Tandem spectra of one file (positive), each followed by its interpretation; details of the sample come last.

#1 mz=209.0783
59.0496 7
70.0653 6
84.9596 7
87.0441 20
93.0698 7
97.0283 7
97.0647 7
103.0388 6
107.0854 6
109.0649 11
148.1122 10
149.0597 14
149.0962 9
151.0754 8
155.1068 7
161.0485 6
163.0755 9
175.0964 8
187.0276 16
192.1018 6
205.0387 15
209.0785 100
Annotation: Low-mass fragments fit 109.0649 C7H9O+, 93.0698 C7H9+, 87.0441 C4H7O2+, 70.0653 C4H8N+, 59.0496 C3H7O+. Retention 51 s.

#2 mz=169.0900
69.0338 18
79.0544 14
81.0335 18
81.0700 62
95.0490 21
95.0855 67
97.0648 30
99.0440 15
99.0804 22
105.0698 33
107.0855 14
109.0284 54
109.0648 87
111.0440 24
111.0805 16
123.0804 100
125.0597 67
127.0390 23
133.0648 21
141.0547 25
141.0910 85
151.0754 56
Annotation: Low-mass fragments fit 107.0855 C8H11+, 95.0855 C7H11+. Retention 51 s.

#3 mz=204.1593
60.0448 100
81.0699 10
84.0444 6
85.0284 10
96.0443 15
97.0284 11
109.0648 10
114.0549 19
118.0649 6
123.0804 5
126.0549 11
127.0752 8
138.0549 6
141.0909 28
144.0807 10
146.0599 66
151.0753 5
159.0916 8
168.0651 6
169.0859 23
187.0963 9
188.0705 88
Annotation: Best ion formula, uncertain: C10H22NO3+. Much of the strong signal is not assigned to this ion. Retention 52 s.

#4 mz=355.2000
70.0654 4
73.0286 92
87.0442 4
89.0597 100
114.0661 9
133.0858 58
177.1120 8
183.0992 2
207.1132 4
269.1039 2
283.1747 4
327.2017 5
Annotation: Low-mass fragments fit 114.0661 C4H8N3O+, 89.0597 C4H9O2+, 73.0286 C3H5O2+. Retention 55 s.

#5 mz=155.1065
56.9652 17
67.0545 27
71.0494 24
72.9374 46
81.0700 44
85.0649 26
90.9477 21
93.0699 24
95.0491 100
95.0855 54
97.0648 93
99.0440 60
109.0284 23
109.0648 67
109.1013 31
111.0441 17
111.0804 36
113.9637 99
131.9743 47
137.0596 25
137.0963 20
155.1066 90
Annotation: C9H15O2+; most likely C9H14O2 as [M+H]+. No structure assigned. Retention 56 s.

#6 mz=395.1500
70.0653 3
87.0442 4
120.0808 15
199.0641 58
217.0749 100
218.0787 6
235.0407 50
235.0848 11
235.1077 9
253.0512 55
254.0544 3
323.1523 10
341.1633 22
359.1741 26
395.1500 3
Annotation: Precursor loses HCl to 359.1741. Low-mass fragments fit 120.0808 C8H10N+. Retention 56 s.

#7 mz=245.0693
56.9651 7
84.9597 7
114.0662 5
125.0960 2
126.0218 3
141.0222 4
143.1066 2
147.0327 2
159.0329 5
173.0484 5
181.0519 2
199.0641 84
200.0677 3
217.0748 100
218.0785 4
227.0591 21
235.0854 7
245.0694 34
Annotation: Reads as metal adduct ion. Retention 56 s.

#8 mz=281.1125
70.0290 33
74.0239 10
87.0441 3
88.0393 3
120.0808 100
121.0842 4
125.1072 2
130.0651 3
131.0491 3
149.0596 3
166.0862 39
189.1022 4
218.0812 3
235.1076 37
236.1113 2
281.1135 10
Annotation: [M+H]+ of C13H16N2O5; best candidate, uncertain: beta-aspartyl-phenylalanine, NC(CC(=O)NC(Cc1ccccc1)C(=O)O)C(=O)O. Retention 56 s.
Possible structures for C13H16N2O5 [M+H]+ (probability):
- 0.62 beta-aspartyl-phenylalanine, NC(CC(=O)NC(Cc1ccccc1)C(=O)O)C(=O)O
- 0.05 Asp-Phe, NC(CC(=O)O)C(=O)NC(Cc1ccccc1)C(=O)O
- 0.33 other

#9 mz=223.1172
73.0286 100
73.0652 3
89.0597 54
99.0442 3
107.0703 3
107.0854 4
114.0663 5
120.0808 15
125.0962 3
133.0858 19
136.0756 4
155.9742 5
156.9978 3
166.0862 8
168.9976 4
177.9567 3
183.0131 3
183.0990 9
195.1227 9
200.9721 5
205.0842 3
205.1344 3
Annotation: Ranked ion formulas (unconfirmed): C9H19O6+ (score 0.47, explains 54%). Low-mass fragments fit 120.0808 C8H10N+, 89.0597 C4H9O2+, 73.0286 C3H5O2+. Retention 57 s.

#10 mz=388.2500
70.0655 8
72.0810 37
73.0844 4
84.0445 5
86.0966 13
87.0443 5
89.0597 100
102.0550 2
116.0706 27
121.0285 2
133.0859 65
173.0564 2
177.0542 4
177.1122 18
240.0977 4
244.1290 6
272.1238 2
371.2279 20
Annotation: Ranked ion formulas (unconfirmed): C20H38NO4S+ (score 0.18, explains 79%). Low-mass fragments fit 133.0859 C6H13O3+, 116.0706 C5H10NO2+, 89.0597 C4H9O2+, 86.0966 C5H12N+, 72.0810 C4H10N+. Retention 59 s.

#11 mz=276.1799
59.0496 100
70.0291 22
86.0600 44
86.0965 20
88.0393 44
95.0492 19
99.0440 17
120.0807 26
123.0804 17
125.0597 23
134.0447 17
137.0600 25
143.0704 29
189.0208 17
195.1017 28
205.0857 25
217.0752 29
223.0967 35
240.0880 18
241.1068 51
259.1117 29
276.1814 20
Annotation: Best ion formula, uncertain: C13H26NO5+. Retention 59 s.

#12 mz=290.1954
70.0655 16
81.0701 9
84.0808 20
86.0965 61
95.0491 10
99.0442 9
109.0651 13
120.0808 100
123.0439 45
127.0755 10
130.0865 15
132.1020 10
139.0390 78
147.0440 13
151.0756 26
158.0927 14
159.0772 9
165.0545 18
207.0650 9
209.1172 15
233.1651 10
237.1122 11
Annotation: Best ion formula, uncertain: C14H28NO5+. A better scan would help confirm this. Retention 60 s.

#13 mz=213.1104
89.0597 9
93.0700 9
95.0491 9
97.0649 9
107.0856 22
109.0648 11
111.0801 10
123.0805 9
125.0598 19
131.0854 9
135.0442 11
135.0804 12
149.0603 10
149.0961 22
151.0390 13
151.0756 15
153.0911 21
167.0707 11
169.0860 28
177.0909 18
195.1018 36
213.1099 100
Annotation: Best ion formula, uncertain: C9H18NaO4+. The call may need more than this one scan. Retention 60 s.

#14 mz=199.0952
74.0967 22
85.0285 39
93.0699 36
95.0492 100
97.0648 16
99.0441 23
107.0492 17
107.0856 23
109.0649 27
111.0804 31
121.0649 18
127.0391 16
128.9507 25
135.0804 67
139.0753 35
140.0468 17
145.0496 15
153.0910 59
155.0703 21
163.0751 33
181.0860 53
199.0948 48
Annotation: Precursor loses H2O to 181.0860, CH2O2 to 153.0910, C2H4O2 to 139.0753, CH2O2 + H2O to 135.0804. Low-mass fragments fit 111.0804 C7H11O+, 109.0649 C7H9O+, 95.0492 C6H7O+, 93.0699 C7H9+, 85.0285 C4H5O2+. Retention 61 s.

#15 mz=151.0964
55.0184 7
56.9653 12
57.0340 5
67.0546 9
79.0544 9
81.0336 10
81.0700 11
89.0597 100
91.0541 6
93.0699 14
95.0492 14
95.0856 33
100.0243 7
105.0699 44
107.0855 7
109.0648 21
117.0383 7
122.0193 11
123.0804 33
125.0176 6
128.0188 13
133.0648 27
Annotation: [M+H]+ of C6H14O4; best candidate, uncertain: Triethylene glycol, OCCOCCOCCO. Much of the strong signal is not assigned to this ion. Retention 64 s.

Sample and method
Source given for the study: environmental samples
Mass spectrometer: Q Exactive
Preparation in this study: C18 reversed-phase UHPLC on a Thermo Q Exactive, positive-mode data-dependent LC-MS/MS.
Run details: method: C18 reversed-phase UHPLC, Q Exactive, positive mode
Data set: EMP 500 Metabolomics
